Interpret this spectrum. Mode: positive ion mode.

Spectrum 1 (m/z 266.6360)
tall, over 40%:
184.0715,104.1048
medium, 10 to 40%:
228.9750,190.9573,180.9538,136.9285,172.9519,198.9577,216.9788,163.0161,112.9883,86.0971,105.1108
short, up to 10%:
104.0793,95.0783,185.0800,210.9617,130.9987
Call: No confident formula. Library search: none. Observed at 6.2 min.

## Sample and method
Species: Mus musculus
Acquired on: maXis
Preparation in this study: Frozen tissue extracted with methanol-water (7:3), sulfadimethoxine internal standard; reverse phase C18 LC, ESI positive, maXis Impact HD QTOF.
Material: duodenum
Treatment: vehicle gavage
Health: healthy
Method: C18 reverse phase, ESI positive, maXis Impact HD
Extract: methanol-water (7:3)
Background: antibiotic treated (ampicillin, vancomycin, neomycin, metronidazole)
Title: Antibiotic Mice All Tissue
